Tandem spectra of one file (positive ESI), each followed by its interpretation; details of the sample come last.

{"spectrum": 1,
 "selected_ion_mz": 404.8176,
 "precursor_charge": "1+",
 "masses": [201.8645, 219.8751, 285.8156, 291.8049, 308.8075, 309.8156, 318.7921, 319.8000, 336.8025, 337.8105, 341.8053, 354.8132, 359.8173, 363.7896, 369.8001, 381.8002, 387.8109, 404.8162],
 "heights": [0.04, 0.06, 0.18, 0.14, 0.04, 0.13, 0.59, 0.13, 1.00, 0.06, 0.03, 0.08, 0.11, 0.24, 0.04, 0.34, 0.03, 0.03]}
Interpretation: Reads as inorganic or metal-containing ion. (p = 0.80). RT = 33.3 min

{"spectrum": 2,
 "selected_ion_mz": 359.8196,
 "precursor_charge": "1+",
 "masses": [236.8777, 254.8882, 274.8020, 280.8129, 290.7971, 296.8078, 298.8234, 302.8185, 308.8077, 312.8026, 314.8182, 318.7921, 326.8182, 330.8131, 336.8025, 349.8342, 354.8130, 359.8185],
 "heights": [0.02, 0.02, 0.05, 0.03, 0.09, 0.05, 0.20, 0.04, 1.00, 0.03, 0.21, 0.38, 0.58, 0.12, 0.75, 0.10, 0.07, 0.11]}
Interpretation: Reads as inorganic or metal-containing ion. (p = 0.80). RT = 33.3 min

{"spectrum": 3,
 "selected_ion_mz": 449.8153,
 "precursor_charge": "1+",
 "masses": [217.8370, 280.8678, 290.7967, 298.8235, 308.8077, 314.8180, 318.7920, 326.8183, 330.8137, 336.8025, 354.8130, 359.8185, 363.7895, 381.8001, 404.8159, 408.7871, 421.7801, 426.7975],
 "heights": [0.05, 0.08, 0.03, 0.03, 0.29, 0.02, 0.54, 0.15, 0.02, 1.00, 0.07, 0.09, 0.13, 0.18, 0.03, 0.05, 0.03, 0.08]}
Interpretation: Reads as inorganic or metal-containing ion. (p = 0.80). RT = 33.3 min

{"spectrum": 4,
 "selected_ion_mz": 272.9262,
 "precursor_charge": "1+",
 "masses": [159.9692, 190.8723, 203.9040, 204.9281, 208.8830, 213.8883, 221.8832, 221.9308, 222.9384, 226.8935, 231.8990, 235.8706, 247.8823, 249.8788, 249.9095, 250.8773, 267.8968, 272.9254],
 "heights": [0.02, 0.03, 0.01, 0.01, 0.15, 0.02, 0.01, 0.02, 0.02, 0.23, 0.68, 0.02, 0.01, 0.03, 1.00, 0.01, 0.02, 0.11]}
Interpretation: Reads as inorganic or metal-containing ion. (p = 0.80). RT = 33.3 min

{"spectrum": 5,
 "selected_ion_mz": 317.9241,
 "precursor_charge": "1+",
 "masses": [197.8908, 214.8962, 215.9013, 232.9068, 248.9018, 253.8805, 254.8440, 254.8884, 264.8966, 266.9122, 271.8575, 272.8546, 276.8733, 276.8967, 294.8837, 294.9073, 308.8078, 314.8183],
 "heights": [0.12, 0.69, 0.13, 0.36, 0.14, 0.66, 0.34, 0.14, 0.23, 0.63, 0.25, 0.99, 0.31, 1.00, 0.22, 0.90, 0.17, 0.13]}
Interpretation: Reads as inorganic or metal-containing ion. (p = 0.80). RT = 33.3 min

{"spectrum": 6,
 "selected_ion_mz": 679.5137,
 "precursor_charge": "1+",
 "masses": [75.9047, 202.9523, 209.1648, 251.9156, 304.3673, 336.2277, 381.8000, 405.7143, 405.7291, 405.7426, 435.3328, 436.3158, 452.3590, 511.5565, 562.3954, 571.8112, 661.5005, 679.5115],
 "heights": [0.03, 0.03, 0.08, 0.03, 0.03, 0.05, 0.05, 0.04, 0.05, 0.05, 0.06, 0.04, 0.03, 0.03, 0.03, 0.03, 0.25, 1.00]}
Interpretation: Tentative formulas, best first: C35H71N2O10+, score 0.10. RT = 33.3 min

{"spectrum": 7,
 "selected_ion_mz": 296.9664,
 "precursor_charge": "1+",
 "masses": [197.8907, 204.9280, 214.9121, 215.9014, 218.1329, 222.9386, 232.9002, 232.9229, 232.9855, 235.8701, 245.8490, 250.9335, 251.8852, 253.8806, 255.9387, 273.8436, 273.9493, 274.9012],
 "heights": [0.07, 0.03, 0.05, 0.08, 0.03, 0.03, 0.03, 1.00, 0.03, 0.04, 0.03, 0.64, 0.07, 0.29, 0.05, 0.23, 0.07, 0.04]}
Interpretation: Reads as inorganic or metal-containing ion. (p = 0.80). RT = 33.3 min

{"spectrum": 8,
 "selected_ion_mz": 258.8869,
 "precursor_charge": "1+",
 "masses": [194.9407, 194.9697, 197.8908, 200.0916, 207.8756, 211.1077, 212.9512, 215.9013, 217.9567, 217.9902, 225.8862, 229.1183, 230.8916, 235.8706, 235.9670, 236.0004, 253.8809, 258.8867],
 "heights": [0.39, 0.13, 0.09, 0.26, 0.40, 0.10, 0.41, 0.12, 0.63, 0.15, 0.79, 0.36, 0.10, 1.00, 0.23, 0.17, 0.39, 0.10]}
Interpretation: Reads as inorganic or metal-containing ion. (p = 0.80). RT = 33.3 min

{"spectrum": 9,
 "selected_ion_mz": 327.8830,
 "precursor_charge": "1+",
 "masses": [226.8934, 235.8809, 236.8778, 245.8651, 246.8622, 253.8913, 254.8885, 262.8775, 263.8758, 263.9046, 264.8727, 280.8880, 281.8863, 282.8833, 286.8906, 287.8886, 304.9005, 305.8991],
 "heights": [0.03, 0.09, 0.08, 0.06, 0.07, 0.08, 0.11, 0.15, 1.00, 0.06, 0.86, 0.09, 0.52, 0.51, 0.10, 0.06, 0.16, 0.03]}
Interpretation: Reads as inorganic or metal-containing ion. (p = 0.80). RT = 33.3 min

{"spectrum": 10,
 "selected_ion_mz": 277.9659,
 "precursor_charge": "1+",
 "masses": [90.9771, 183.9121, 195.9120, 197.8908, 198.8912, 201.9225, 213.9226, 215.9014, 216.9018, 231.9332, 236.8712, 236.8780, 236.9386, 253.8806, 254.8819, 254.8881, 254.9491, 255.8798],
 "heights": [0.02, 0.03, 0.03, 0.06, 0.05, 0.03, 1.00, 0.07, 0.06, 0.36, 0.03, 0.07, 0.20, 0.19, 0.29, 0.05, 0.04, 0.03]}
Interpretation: Reads as inorganic or metal-containing ion. (p = 0.80). RT = 33.3 min

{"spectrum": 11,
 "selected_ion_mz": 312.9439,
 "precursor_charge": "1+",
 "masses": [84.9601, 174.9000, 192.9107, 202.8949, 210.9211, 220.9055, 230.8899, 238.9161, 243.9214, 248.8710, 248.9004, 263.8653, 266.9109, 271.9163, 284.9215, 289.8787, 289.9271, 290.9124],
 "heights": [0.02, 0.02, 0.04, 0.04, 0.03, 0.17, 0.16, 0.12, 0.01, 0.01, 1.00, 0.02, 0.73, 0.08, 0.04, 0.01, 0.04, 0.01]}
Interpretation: Reads as inorganic or metal-containing ion. (p = 0.80). RT = 33.4 min

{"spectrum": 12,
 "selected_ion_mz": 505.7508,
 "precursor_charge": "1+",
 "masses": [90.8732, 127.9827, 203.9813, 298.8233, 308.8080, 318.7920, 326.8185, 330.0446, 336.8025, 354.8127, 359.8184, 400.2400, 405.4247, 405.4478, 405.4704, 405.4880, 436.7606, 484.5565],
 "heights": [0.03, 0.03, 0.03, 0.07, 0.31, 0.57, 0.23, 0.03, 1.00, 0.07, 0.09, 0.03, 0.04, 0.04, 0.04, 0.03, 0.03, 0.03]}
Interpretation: Reads as inorganic or metal-containing ion. (p = 0.80). RT = 33.4 min

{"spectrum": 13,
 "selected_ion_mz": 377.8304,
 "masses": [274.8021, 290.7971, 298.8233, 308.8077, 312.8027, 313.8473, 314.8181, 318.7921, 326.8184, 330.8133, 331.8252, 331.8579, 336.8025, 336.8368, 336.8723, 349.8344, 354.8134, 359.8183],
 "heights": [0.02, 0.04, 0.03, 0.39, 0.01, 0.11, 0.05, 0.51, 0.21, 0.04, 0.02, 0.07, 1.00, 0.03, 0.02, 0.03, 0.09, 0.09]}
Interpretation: Reads as inorganic or metal-containing ion. (p = 0.80). RT = 33.4 min

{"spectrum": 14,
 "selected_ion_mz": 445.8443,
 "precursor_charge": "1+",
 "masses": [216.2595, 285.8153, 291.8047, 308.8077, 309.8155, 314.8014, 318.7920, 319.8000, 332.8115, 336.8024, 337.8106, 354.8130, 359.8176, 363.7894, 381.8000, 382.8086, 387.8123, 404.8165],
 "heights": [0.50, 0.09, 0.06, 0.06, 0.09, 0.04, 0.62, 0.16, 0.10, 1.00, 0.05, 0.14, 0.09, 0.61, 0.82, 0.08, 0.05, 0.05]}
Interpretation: Reads as inorganic or metal-containing ion. (p = 0.80). RT = 33.4 min

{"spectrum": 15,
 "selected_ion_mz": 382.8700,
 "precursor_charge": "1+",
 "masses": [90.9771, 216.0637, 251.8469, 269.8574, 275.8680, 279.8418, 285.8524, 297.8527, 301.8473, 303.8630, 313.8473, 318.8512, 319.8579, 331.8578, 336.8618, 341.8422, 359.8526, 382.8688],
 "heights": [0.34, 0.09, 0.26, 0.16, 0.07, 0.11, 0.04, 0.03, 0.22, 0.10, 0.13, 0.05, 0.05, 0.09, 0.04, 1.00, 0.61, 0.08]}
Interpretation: Reads as inorganic or metal-containing ion. (p = 0.80). RT = 33.4 min

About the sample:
Species: Euploea core
Acquired on: Q Exactive
Study design: Untargeted metabolomics of a gut segment (midgut, MG1) from the butterfly Euploea core.
Data set: Euploeacore ECMG1gutsegment untargeted mzxml
Repository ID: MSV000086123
